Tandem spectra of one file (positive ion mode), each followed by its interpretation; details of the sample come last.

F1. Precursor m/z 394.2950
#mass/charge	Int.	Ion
394.2950	89	precursor
377.3260	99
339.2160	25
321.2060	169	C19H29O4+ (C4H11N lost)
283.1540	213
265.1434	1000	C15H21O4+
251.1277	83	C14H19O4+
233.1172	690
205.1225	23
195.1226	206
191.1065	32
177.1122	34
151.0965	26
149.0597	35
133.0859	153
107.0702	22
89.0597	323
85.1012	46	C6H13+
Best ion formula, uncertain: C23H40NO4+. This ion alone may not settle the call. RT 10.9 min.

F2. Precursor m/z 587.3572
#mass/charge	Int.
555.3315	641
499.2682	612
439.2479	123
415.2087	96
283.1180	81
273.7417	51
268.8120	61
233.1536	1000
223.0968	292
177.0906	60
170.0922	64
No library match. Tentative formulas, best first: C34H51O8+ (score 0.83, explains 79%). If right, neutral C34H50O8, [M+H]+. Under C34H51O8+: peaks explained: 555.3315 C33H47O7+, 499.2682 C29H39O7+, 439.2479 C27H35O5+, 283.1180 C14H19O6+, 233.1536 C15H21O2+, 223.0968 C12H15O4+, 177.0906 C11H13O2+. Mass differences fit CH4O to 555.3315. RT 10.9 min.

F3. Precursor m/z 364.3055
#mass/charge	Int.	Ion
319.2842	46	C18H39O4+ (CH3NO lost)
179.0912	215	C7H15O5+
151.0964	171	C6H15O4+
143.1067	250	C8H15O2+
133.0857	42
119.0705	46	C5H11O3+
117.0546	1000	C5H9O3+
107.0701	49	C4H11O3+
103.0388	35
89.0598	217
87.0442	67	C4H7O2+
85.1013	45	C6H13+
Tentatively methyl 2-[2-(2-dodecoxyethoxy)ethoxy]acetate, CCCCCCCCCCCCOCCOCCOCC(=O)OC or a related isomer (C19H38O5, [M+NH4]+). RT 11.0 min.
Chance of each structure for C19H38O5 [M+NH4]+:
methyl 2-[2-(2-dodecoxyethoxy)ethoxy]acetate, CCCCCCCCCCCCOCCOCCOCC(=O)OC 0.54
none of these 0.46

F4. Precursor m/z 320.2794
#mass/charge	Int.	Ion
303.2531	118	C17H35O4+ (NH3 lost)
135.0652	472	C5H11O4+
117.0547	1000	C5H9O3+
103.0390	419	C4H7O3+
85.1013	35
Tentatively methyl 2-(2-dodecoxyethoxy)acetate, CCCCCCCCCCCCOCCOCC(=O)OC or a related isomer (C17H34O4, [M+NH4]+). RT 11.0 min.
Chance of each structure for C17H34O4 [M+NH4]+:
methyl 2-(2-dodecoxyethoxy)acetate, CCCCCCCCCCCCOCCOCC(=O)OC 0.42
none of these 0.58

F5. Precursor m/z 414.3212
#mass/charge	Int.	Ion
365.2678	219	C22H37O4+ (CH7NO lost)
309.2073	77
281.2112	763	C17H29O3+
263.2007	1000
249.1832	73
225.1483	188	C13H21O3+
221.1539	94	C14H21O2+
207.1738	110	C14H23O+
207.1379	247	C13H19O2+
199.1686	45	C12H23O2+
193.1227	84	C12H17O2+
189.1638	94	C14H21+
189.1268	74	C13H17O+
175.1115	168	C12H15O+
169.0858	51	C9H13O3+
161.0959	69	C11H13O+
151.1118	105	C10H15O+
149.1332	54	C11H17+
147.1171	120	C11H15+
135.1168	48	C10H15+
133.1011	163	C10H13+
109.1012	61	C8H13+
100.9809	50
95.0855	77	C7H11+
91.8886	60
90.0930	50
89.0599	42
86.9315	37
81.0700	64	C6H9+
79.0556	49
Likely formula C23H40O5 ([M+NH4]+, ion C23H44NO5+). RT 11.0 min.

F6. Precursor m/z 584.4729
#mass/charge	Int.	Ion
371.2275	356	C16H35O9+
327.2022	35
283.1759	36
239.1493	26
221.1378	32
177.1120	203	C8H17O4+
133.0859	763	C6H13O3+
131.0705	20
89.0598	1000	C4H9O2+
87.0441	46	C4H7O2+
Tentatively CCCCCCCCCCCCCCOCCOCCOCCOCCOCCOCCOCCOCCO or a related isomer (C30H62O9, [M+NH4]+). Class: Organooxygen compounds. RT 11.0 min.
Chance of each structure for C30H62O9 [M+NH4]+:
CCCCCCCCCCCCCCOCCOCCOCCOCCOCCOCCOCCOCCO 0.60
none of these 0.40

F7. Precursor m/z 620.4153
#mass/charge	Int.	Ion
515.3006	37
325.2010	1000	C18H29O5+
323.1855	434	C18H27O5+
295.1904	562	C17H27O4+
293.1748	490	C17H25O4+
267.1226	132	C14H19O5+
263.1640	31
255.1232	29
248.1772	179	C16H24O2+•
247.1689	33
237.1122	297	C13H17O4+
233.1536	21
227.1277	89	C12H19O4+
223.0964	36
219.1744	24
205.1219	21
195.1015	261	C11H15O3+
191.1068	56	C12H15O2+
181.0494	88	C9H9O4+
179.1069	21
177.0906	32
165.0913	31
163.1118	43	C11H15O+
149.0961	25
115.0390	332	C5H7O3+
87.0442	27
Likely formula C35H54O8 ([M+NH4]+, ion C35H58NO8+). RT 11.1 min.

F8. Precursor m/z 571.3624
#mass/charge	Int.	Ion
383.2603	28
325.2010	1000	C18H29O5+
323.1857	412	C18H27O5+
295.1903	786	C17H27O4+
295.1567	40
293.1748	683	C17H25O4+
267.1231	165	C14H19O5+
263.1641	48	C16H23O3+
248.1770	239	C16H24O2+•
247.1694	49	C16H23O2+
237.1121	497	C13H17O4+
236.1041	31
235.1686	40	C15H23O2+
233.1534	42	C15H21O2+
227.1277	94	C12H19O4+
223.0959	46	C12H15O4+
219.1744	69	C15H23O+
217.1592	32
205.1223	34
197.1168	29
195.1015	476	C11H15O3+
193.0852	33
191.1062	75	C12H15O2+
181.0497	164	C9H9O4+
179.1071	29
177.0909	71	C11H13O2+
167.1063	62	C10H15O2+
167.0334	44	C8H7O4+
165.0912	39
163.1114	73	C11H15O+
149.0959	39
139.0391	32
115.0390	559	C5H7O3+
111.0442	26
87.0441	38
79.9419	23
Likely formula C34H50O7 ([M+H]+, ion C34H51O7+). RT 11.1 min.

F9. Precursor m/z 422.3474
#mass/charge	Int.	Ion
263.1425	23
223.1178	333	C9H19O6+
195.1224	64	C8H19O5+
191.0911	33
163.0965	99	C7H15O4+
161.0805	29
151.0966	21
149.0229	36
135.0651	26
133.0858	65
117.0546	1000	C5H9O3+
109.1011	28
107.0853	24
103.0388	28
89.0597	124
87.0441	106	C4H7O2+
Tentatively methyl 2-[2-[2-(2-tridecoxyethoxy)ethoxy]ethoxy]acetate, CCCCCCCCCCCCCOCCOCCOCCOCC(=O)OC or a related isomer (C22H44O6, [M+NH4]+). Class: Carboxylic acids and derivatives. RT 11.1 min.
Chance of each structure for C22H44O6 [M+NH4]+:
methyl 2-[2-[2-(2-tridecoxyethoxy)ethoxy]ethoxy]acetate, CCCCCCCCCCCCCOCCOCCOCCOCC(=O)OC 0.62
none of these 0.38

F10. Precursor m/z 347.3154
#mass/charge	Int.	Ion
151.0966	341	C6H15O4+
133.0859	214
107.0702	66	C4H11O3+
89.0598	1000
85.1014	146	C6H13+
83.0857	26
[M+H]+ of C20H42O4; probably 2-[2-(2-tetradecoxyethoxy)ethoxy]ethanol, CCCCCCCCCCCCCCOCCOCCOCCO or a near isomer. Class: Organooxygen compounds. RT 11.1 min.
Chance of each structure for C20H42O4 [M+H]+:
2-[2-(2-tetradecoxyethoxy)ethoxy]ethanol, CCCCCCCCCCCCCCOCCOCCOCCO 0.72
none of these 0.28

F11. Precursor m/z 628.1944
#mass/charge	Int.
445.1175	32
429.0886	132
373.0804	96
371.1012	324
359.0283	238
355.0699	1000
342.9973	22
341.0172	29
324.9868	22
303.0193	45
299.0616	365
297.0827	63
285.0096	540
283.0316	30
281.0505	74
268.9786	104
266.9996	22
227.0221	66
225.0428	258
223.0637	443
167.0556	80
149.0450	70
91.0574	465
Reads as siloxane background ion. RT 11.3 min.

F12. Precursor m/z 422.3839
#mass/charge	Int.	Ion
405.3567	286	C23H49O5+ (NH3 lost)
314.3539	40
303.6799	39
203.7815	37
195.1227	409	C8H19O5+
177.1123	75
151.0967	62	C6H15O4+
149.0230	38
134.1099	34
133.0860	525
108.9034	38
107.0700	53	C4H11O3+
97.1011	48	C7H13+
97.0641	33
90.0221	35
89.0598	1000
85.1012	136	C6H13+
Tentatively 2-[2-[2-(2-pentadecoxyethoxy)ethoxy]ethoxy]ethanol, CCCCCCCCCCCCCCCOCCOCCOCCOCCO or a related isomer (C23H48O5, [M+NH4]+). Class: Organooxygen compounds. RT 11.4 min.
Chance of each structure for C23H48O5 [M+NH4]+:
2-[2-[2-(2-pentadecoxyethoxy)ethoxy]ethoxy]ethanol, CCCCCCCCCCCCCCCOCCOCCOCCOCCO 0.51
none of these 0.49

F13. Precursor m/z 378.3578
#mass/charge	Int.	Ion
361.3308	215	C21H45O4+ (NH3 lost)
314.3798	33
312.7516	23
151.0965	917	C6H15O4+
147.8560	30
133.0859	304
117.9758	25
107.0704	36
97.1011	34
97.0645	23
89.0597	1000
85.1012	158	C6H13+
Tentatively 2-[2-(2-pentadecoxyethoxy)ethoxy]ethanol, CCCCCCCCCCCCCCCOCCOCCOCCO or a related isomer (C21H44O4, [M+NH4]+). Class: Organooxygen compounds. RT 11.4 min.
Chance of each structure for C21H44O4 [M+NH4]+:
2-[2-(2-pentadecoxyethoxy)ethoxy]ethanol, CCCCCCCCCCCCCCCOCCOCCOCCO 0.66
none of these 0.34

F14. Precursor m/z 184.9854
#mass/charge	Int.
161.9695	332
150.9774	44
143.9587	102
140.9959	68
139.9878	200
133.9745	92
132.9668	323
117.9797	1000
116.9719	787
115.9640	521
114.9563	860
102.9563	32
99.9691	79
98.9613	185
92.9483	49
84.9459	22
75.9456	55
Reads as inorganic or metal-containing ion. RT 11.6 min.

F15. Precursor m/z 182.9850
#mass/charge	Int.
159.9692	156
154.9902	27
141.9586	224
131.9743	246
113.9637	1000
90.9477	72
Reads as inorganic or metal-containing ion. RT 11.6 min.

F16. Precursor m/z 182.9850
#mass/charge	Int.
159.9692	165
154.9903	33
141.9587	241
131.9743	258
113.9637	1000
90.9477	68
Reads as inorganic or metal-containing ion. RT 12.2 min.

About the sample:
Source given for the study: Ocean Environmental Samples
MS platform: Q Exactive
Method: Q Exactive LC-MS
Data set: 220420 PlumesBlooms EnvMetabOrbi
Keywords: Ocean
